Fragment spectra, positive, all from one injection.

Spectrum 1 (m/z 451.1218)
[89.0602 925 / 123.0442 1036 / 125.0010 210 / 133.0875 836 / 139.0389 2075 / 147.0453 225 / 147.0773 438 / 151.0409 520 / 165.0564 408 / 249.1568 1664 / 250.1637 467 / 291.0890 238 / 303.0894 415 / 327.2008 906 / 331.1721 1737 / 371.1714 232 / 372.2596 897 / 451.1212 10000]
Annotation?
Fragments with one fitting formula: 123.0442 C7H7O2+, 89.0602 C4H9O2+. Eluted at 1.3 min.

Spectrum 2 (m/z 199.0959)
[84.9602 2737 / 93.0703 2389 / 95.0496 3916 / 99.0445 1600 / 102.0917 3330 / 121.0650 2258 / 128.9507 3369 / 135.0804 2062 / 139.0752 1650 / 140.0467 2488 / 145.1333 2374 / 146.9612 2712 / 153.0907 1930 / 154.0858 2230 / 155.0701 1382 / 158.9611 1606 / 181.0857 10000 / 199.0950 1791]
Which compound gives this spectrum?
Precursor loses H2O to 181.0857, CH2O2 to 153.0907, C2H4O2 to 139.0752, CH2O2 + H2O to 135.0804. Fragments with one fitting formula: 135.0804 C9H11O+, 121.0650 C8H9O+, 99.0445 C5H7O2+, 95.0496 C6H7O+, 93.0703 C7H9+. Eluted at 1.4 min.

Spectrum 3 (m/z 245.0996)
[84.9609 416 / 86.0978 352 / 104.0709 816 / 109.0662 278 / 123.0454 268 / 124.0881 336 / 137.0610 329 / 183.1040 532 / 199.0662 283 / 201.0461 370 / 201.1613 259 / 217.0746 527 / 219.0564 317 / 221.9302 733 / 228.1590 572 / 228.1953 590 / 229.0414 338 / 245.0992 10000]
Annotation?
Fragments with one fitting formula: 104.0709 C4H10NO2+. Eluted at 1.4 min.

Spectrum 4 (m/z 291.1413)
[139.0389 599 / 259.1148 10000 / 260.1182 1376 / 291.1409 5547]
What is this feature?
Ion formula probably C11H24NaO7+. Another ion of the same compound would help confirm this. (p = 0.69). Eluted at 1.4 min.
Peak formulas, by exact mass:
- 139.0389 C7H7O3+
- 259.1148 C10H20NaO6+ loss of CH4O
- 291.1409 precursor

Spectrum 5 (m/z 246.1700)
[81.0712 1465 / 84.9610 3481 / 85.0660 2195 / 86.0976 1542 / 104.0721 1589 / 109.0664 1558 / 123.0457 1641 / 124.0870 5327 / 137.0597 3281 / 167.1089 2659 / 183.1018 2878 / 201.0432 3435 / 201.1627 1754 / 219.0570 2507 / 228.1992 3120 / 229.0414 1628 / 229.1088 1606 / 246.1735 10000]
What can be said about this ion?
Not annotated. Eluted at 1.4 min.

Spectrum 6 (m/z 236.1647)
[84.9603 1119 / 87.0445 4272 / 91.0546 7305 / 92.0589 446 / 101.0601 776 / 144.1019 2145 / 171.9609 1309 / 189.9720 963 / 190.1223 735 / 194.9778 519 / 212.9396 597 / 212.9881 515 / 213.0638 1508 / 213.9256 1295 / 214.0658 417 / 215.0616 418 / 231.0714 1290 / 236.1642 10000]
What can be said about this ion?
Likely formula C14H21NO2 ([M+H]+, ion C14H22NO2+). A better scan would help confirm this. (p = 0.73). Eluted at 1.4 min.
Peak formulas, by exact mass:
- 87.0445 C4H7O2+
- 91.0546 C7H7+
- 101.0601 C5H9O2+
- 144.1019 C7H14NO2+ loss of C7H8
- 190.1223 C12H16NO+ loss of C2H6O
- 236.1642 precursor

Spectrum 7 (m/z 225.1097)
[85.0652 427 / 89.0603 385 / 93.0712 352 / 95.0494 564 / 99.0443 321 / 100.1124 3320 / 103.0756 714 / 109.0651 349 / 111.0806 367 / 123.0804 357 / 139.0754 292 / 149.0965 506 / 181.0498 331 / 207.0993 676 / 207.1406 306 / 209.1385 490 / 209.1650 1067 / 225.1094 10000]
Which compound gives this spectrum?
Likely formula C10H18O4 ([M+Na]+, ion C10H18NaO4+). Eluted at 1.4 min.

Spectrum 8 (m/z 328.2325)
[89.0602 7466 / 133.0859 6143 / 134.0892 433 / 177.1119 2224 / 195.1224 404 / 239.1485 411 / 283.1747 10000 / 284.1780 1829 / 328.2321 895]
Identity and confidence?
Tentatively CCOCCOCCOCCOCCOCCOCCO (C14H30O7, [M+NH4]+). Likely class: Organooxygen compounds. (p = 0.62). Eluted at 1.4 min.
Peak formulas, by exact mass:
- 89.0602 C4H9O2+
- 177.1119 C8H17O4+
- 195.1224 C8H19O5+
- 239.1485 C10H23O6+ loss of C4H11NO
- 283.1747 C12H27O7+ loss of C2H7N
- 328.2321 precursor
Chance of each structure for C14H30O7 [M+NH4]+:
- CCOCCOCCOCCOCCOCCOCCO (0.62)
- something else (0.38)

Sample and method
Source given for the study: environmental samples
Instrument: Q Exactive
Extract: 50% ethanol swab
Setting: roommates apartment
Material: surface swab
Data set: MS Human Habitat Group 4
